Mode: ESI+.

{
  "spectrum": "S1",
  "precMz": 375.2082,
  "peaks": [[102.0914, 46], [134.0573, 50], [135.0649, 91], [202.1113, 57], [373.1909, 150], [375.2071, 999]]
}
Best ion formula, uncertain: C24H27N2O2+. A better scan would help confirm this. RT 4.7 min.

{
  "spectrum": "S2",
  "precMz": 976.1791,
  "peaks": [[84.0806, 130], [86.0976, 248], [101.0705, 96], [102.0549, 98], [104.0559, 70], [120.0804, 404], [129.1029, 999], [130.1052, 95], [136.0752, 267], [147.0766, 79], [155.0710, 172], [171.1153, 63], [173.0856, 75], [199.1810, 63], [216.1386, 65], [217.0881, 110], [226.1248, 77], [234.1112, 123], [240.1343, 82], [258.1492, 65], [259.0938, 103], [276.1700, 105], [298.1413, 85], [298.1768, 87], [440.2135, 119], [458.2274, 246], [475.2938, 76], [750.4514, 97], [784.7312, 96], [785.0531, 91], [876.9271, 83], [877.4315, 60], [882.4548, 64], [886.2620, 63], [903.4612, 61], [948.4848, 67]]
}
Fragments with one fitting formula: 147.0766 C5H11N2O3+, 120.0804 C8H10N+, 102.0549 C4H8NO2+, 101.0705 C4H9N2O+, 86.0976 C5H12N+, 84.0806 C5H10N+. Often a marker: 120.0804 (phenylalanine immonium), 86.0976 (leucine or isoleucine immonium); isomers are possible. RT 4.8 min.

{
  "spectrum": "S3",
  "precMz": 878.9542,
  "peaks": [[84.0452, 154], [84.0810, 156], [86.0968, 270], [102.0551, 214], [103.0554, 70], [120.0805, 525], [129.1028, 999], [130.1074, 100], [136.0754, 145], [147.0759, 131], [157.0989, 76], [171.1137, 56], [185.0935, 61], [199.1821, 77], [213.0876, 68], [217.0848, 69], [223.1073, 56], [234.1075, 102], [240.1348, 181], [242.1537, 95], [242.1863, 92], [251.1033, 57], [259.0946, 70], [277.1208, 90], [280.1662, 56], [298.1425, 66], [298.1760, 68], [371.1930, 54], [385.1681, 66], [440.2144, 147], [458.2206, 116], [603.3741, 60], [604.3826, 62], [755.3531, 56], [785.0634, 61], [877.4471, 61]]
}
Fragments with one fitting formula: 120.0805 C8H10N+, 103.0554 C8H7+, 102.0551 C4H8NO2+, 86.0968 C5H12N+, 84.0810 C5H10N+, 84.0452 C4H6NO+. Often a marker: 120.0805 (phenylalanine immonium), 86.0968 (leucine or isoleucine immonium), 84.0810 (lysine or pipecolate immonium); isomers are possible. RT 4.8 min.

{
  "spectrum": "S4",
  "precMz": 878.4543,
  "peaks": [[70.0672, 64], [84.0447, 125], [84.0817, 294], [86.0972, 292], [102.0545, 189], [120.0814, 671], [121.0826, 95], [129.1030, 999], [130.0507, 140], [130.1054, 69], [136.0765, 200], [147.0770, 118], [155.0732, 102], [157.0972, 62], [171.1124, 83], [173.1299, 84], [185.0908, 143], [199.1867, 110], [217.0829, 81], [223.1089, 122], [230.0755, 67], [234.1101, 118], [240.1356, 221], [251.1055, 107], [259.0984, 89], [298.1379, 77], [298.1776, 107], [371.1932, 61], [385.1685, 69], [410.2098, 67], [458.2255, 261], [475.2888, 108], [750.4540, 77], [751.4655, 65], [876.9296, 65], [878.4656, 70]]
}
Fragments with one fitting formula: 147.0770 C5H11N2O3+, 136.0765 C8H10NO+, 130.0507 C5H8NO3+, 129.1030 C6H13N2O+, 120.0814 C8H10N+, 102.0545 C4H8NO2+, 86.0972 C5H12N+, 84.0817 C5H10N+, 84.0447 C4H6NO+. Often a marker: 136.0765 (tyrosine immonium), 120.0814 (phenylalanine immonium), 86.0972 (leucine or isoleucine immonium); isomers are possible. RT 4.9 min.

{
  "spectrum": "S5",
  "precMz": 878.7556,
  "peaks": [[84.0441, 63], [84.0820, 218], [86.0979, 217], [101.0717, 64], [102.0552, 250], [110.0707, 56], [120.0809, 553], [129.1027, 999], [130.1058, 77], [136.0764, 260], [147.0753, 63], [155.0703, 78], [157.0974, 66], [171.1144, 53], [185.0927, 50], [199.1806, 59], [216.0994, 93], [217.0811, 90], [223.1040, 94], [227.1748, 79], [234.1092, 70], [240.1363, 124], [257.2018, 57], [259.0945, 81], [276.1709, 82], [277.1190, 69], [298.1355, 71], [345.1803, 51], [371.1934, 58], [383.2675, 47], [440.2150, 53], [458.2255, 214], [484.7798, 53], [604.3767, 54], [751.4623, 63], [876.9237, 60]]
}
Fragments with one fitting formula: 120.0809 C8H10N+, 102.0552 C4H8NO2+, 101.0717 C4H9N2O+, 84.0820 C5H10N+, 84.0441 C4H6NO+. Often a marker: 120.0809 (phenylalanine immonium), 84.0820 (lysine or pipecolate immonium); isomers are possible. RT 4.9 min.

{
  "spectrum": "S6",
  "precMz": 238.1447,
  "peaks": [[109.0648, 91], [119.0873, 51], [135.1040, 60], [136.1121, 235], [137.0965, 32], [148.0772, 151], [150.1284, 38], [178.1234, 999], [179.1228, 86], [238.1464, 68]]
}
C13H20NO3+; most likely C13H19NO3 as [M+H]+. No structure assigned. Confidence 0.86. RT 4.9 min.
Peaks: 109.0648 C7H9O+; 136.1121 C9H14N+; 148.0772 C9H10NO+; 178.1234 C11H16NO+; 238.1464 precursor

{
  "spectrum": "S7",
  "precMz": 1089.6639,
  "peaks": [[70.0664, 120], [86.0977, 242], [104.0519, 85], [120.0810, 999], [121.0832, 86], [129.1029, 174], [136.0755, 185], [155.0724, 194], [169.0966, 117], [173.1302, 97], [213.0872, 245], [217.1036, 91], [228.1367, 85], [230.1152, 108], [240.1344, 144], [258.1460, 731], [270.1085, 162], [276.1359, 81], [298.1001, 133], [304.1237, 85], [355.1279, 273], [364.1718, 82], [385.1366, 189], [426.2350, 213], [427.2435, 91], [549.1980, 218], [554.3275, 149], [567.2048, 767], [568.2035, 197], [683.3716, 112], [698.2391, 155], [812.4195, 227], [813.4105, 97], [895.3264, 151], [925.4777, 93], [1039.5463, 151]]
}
Fragments with one fitting formula: 129.1029 C6H13N2O+, 120.0810 C8H10N+, 86.0977 C5H12N+, 70.0664 C4H8N+. Often a marker: 120.0810 (phenylalanine immonium), 86.0977 (leucine or isoleucine immonium); isomers are possible. RT 5.0 min.

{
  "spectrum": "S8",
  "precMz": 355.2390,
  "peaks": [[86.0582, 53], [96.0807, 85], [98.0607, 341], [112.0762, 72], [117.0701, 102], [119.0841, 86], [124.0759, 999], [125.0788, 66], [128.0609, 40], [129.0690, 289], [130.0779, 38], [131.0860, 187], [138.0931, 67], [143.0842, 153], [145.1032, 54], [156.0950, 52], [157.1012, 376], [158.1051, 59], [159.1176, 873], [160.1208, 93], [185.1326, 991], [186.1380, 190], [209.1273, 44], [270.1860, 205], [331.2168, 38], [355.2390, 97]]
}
Best ion formula, uncertain: C22H31N2O2+. Confidence 0.77. RT 5.1 min.
Peaks: 96.0807 C6H10N+; 98.0607 C5H8NO+; 112.0762 C6H10NO+; 117.0701 C9H9+; 124.0759 C7H10NO+; 131.0860 C10H11+; 157.1012 C12H13+; 159.1176 C12H15+; 185.1326 C14H17+; 270.1860 C18H24NO+; 355.2390 precursor

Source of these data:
Organism or sample type: Mus musculus
MS platform: impact
Study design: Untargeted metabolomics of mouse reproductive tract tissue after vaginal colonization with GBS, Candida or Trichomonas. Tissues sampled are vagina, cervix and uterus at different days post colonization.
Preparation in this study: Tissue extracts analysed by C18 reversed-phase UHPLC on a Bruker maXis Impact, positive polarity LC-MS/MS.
Sample: treatment: Trichomonas colonization; material: uterus; method: C18 RP-UHPLC positive maXis Impact
